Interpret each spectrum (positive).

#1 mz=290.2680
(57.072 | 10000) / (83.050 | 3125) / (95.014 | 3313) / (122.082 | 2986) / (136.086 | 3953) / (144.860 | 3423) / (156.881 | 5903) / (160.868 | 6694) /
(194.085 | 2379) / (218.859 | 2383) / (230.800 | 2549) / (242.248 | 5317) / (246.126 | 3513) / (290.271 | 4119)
Tentative composition C16H36NO3+. Some main peaks are unassigned, so the spectrum may be mixed. Retention 25.8 min.

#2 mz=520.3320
(83.085 | 5767) (C6H11+) / (87.044 | 4170) (C4H7O2+) / (89.060 | 8550) (C4H9O2+ (piece *CCOCCO)) / (90.064 | 9360) / (91.021 | 3594) / (101.061 | 10000) (C5H9O2+) / (133.084 | 4956) / (169.064 | 7510) (C12H9O+) /
(198.101 | 2150) / (216.044 | 2312) / (237.007 | 1726) / (322.678 | 1532) / (346.201 | 1738) / (420.250 | 3408)
Likely undecaethylene glycol, OCCOCCOCCOCCOCCOCCOCCOCCOCCOCCOCCO (C22H46O12, [M+NH4]+). Confidence 0.85. Retention 25.8 min.
Ranked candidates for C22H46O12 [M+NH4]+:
  0.85 undecaethylene glycol, OCCOCCOCCOCCOCCOCCOCCOCCOCCOCCOCCO
  0.15 none of these

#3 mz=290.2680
(54.034 | 1385) (C3H4N+) / (56.050 | 4446) (C3H6N+) / (59.062 | 1185) / (84.961 | 2695) / (87.041 | 1876) / (88.076 | 10000) (C4H10NO+) / (108.082 | 1588) (C7H10N+) / (111.871 | 1407) /
(134.866 | 1223) / (158.073 | 2041) / (175.911 | 1459) / (183.842 | 1193) / (203.853 | 1172) / (221.080 | 1127)
Tentative composition C16H36NO3+. Confidence 0.71. Retention 25.8 min.
Ranked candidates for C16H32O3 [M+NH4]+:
  0.30 16-hydroxypalmitic acid, O=C(O)CCCCCCCCCCCCCCCO
  0.70 none of these

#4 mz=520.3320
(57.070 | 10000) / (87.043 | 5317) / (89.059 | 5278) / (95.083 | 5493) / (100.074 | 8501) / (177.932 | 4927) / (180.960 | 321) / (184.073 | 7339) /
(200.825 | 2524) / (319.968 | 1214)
Small ions: 89.059 C4H9O2+, 57.070 C4H9+. Retention 25.8 min.

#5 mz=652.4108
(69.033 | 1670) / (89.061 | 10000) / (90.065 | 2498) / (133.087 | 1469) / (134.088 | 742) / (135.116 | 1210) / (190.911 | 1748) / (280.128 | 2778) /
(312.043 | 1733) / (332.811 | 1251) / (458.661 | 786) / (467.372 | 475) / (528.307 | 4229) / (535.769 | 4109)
Likely HO-PEG14-OH, OCCOCCOCCOCCOCCOCCOCCOCCOCCOCCOCCOCCOCCOCCO (C28H58O15, [M+NH4]+). Retention 25.8 min.

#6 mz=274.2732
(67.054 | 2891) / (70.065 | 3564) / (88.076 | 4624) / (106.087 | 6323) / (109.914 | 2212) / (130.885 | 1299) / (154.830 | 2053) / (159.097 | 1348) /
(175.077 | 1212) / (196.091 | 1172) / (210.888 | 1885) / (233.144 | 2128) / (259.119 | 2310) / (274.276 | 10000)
The ion is C16H36NO2+. Retention 25.8 min.

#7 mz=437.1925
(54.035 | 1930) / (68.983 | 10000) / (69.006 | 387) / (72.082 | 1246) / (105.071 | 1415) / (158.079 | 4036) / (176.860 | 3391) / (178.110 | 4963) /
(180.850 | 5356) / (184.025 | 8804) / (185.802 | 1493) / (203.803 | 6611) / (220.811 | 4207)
Tentative composition C24H30NaO6+. A better scan would help confirm this. Some main peaks are unassigned, so the spectrum may be mixed. Retention 25.8 min.

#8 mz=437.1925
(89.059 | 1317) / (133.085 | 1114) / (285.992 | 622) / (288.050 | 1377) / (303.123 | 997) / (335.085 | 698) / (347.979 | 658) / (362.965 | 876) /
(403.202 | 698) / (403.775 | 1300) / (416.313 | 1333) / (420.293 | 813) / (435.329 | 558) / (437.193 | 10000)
Tentative composition C24H30NaO6+. A better scan would help confirm this. Retention 25.8 min.

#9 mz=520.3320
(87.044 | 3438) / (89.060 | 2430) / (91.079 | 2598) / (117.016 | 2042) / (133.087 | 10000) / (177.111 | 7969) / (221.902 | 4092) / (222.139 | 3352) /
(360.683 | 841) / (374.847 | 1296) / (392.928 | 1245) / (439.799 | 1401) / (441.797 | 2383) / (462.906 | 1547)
Tentative composition C22H50NO12+. Retention 25.8 min.

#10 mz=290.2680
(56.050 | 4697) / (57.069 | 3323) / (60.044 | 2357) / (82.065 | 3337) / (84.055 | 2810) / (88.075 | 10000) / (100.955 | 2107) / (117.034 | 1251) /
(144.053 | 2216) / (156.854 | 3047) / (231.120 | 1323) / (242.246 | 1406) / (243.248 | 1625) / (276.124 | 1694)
Tentative composition C16H36NO3+. Retention 25.8 min.

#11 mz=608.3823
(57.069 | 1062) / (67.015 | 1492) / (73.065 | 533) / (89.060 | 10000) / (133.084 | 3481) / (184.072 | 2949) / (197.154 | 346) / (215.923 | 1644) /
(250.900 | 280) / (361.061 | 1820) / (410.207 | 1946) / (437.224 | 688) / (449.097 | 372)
Tentative composition C26H58NO14+. A better scan would help confirm this. Retention 25.8 min.

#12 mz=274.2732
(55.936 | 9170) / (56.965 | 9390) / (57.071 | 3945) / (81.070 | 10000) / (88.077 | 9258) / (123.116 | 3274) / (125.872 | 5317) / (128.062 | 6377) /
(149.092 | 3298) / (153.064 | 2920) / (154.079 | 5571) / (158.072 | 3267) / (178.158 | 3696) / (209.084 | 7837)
Tentative composition C16H36NO2+. Some main peaks are unassigned, so the spectrum may be mixed. Retention 25.8 min.

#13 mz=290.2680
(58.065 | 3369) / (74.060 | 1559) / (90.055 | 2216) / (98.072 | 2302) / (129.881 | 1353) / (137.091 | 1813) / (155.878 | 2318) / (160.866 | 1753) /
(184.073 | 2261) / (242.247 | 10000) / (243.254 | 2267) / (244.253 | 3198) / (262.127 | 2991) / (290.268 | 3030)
Ion C16H36NO3+, likely [M+H]+ of C16H35NO3; structure open. Retention 25.8 min.

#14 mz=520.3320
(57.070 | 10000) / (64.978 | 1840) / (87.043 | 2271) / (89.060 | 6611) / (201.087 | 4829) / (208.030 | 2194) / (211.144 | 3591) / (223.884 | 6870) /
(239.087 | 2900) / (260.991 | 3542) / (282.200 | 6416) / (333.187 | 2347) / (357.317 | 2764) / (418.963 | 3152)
Tentative composition C22H50NO12+. A better scan would help confirm this. Retention 25.8 min.

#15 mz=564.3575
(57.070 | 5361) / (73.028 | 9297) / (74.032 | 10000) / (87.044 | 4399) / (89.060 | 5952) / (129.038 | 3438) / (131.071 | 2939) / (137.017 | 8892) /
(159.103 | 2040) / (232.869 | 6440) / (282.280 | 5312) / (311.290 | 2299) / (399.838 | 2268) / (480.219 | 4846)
Tentative composition C24H54NO13+. A better scan would help confirm this. Retention 25.8 min.

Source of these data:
Organism or sample type: Tolypocladium inflatum
Instrument: 6545 Q-TOF LC/MS
Preparation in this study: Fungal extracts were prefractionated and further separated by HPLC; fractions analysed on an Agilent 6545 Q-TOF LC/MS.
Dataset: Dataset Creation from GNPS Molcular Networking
